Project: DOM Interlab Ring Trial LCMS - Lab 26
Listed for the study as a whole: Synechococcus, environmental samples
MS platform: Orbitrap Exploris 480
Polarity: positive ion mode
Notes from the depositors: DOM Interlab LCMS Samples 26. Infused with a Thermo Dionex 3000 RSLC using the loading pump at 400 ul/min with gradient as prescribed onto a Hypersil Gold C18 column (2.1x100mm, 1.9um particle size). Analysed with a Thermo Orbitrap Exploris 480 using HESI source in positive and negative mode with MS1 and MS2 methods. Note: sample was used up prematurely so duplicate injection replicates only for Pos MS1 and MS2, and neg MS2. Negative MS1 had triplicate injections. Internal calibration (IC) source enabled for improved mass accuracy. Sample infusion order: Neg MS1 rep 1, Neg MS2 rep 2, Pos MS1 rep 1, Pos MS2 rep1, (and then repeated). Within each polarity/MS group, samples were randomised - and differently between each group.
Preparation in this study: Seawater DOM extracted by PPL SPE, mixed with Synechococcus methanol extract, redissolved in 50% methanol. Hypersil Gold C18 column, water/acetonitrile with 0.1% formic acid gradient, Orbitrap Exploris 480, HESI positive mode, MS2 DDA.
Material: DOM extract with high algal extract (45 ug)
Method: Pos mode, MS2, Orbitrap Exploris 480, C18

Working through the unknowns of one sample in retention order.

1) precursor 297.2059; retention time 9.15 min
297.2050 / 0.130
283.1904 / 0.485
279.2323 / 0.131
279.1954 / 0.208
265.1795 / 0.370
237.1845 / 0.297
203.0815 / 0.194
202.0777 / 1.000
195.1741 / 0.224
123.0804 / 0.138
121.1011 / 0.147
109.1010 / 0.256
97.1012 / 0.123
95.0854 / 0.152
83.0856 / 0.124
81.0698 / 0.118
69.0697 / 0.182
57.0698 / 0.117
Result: Composition C17H29O4+; not identified further.
Fragment ions: 297.2050 C17H29O4+ precursor; 283.1904 C16H27O4+ (loss of CH2); 279.1954 C17H27O3+ (loss of H2O); 265.1795 C16H25O3+ (loss of CH4O); 237.1845 C15H25O2+ (loss of C2H4O2); 195.1741 C13H23O+; 109.1010 C8H13+; 97.1012 C7H13+; 95.0854 C7H11+; 83.0856 C6H11+; 81.0698 C6H9+; 69.0697 C5H9+; 57.0698 C4H9+

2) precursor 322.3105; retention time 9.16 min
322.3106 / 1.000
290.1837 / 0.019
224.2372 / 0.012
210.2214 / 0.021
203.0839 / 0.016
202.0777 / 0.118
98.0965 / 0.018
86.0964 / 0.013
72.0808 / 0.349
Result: Likely formula C21H39NO ([M+H]+, ion C21H40NO+).
Fragment ions: 322.3106 C21H40NO+ precursor; 210.2214 C14H28N+; 98.0965 C6H12N+; 72.0808 C4H10N+

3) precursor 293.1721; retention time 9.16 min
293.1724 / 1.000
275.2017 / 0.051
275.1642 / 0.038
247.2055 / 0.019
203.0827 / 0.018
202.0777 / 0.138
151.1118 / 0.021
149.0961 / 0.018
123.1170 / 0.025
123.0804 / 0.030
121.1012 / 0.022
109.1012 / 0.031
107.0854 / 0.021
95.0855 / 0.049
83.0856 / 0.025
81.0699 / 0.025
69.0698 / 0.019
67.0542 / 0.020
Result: Likely formula C15H26O4 ([M+Na]+, ion C15H26NaO4+). This ion alone may not settle the call.
Fragment ions: 293.1724 C15H26NaO4+ precursor; 151.1118 C10H15O+; 149.0961 C10H13O+; 123.1170 C9H15+; 109.1012 C8H13+; 107.0854 C8H11+; 95.0855 C7H11+; 83.0856 C6H11+; 81.0699 C6H9+; 69.0698 C5H9+; 67.0542 C5H7+

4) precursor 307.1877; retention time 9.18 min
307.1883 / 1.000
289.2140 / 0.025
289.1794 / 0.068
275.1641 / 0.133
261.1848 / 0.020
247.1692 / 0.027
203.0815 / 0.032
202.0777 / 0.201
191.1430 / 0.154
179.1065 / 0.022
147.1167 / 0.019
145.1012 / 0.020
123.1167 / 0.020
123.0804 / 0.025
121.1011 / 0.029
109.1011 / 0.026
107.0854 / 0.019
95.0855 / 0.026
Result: Ion formula probably C16H28NaO4+. A better scan would help confirm this.

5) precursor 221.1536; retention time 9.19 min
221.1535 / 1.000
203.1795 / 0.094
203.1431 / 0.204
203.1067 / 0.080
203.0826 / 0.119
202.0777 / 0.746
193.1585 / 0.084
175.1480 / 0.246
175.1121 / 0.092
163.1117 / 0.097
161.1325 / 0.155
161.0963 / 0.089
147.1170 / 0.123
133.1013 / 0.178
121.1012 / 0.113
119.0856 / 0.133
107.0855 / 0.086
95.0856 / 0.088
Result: Composition C14H21O2+; not identified further.
Fragment ions: 221.1535 C14H21O2+ precursor; 203.1431 C14H19O+ (loss of H2O); 193.1585 C13H21O+ (loss of CO); 175.1480 C13H19+ (loss of CH2O2); 175.1121 C12H15O+ (loss of C2H6O); 163.1117 C11H15O+ (loss of C3H6O); 161.1325 C12H17+ (loss of C2H4O2); 161.0963 C11H13O+ (loss of C3H8O); 147.1170 C11H15+ (loss of C3H6O2); 133.1013 C10H13+ (loss of C4H8O2); 119.0856 C9H11+; 107.0855 C8H11+; 95.0856 C7H11+

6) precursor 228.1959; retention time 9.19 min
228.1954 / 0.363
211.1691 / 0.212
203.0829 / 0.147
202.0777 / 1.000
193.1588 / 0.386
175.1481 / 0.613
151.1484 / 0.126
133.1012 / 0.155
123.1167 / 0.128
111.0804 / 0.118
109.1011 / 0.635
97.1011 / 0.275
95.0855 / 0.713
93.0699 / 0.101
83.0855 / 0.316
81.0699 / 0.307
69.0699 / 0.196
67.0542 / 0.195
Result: Composition C13H26NO2+; not identified further.
Fragment ions: 228.1954 C13H26NO2+ precursor; 211.1691 C13H23O2+ (loss of NH3); 193.1588 C13H21O+ (loss of H2O + NH3); 175.1481 C13H19+ (loss of 2 H2O + NH3); 151.1484 C11H19+ (loss of C2H7NO2); 133.1012 C10H13+ (loss of C3H13NO2); 123.1167 C9H15+; 111.0804 C7H11O+; 109.1011 C8H13+; 97.1011 C7H13+; 95.0855 C7H11+; 93.0699 C7H9+; 83.0855 C6H11+; 81.0699 C6H9+; 69.0699 C5H9+; 67.0542 C5H7+

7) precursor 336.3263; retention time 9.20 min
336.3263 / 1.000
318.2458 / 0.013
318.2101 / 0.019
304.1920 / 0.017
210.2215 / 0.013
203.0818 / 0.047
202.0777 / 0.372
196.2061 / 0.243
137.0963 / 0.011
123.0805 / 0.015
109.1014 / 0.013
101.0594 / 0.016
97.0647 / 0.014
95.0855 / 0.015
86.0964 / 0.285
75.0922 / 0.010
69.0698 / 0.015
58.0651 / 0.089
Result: Composition C22H42NO+; not identified further. A better scan would help confirm this.
Fragment ions: 336.3263 C22H42NO+ precursor; 196.2061 C13H26N+; 95.0855 C7H11+; 86.0964 C5H12N+; 69.0698 C5H9+; 58.0651 C3H8N+

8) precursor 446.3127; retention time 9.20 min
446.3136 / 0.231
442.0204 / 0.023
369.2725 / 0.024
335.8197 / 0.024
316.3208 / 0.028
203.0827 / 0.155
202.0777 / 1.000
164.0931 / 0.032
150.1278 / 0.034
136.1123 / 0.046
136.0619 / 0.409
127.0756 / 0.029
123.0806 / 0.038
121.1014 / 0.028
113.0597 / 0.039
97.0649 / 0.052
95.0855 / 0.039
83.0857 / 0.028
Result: Low-mass fragments fit 136.0619 C5H6N5+, 97.0649 C6H9O+. Commonly read as 136.0619 (protonated adenine), though other structures fit. Tentative formulas, best first: C24H40N5O3+ 0.20.
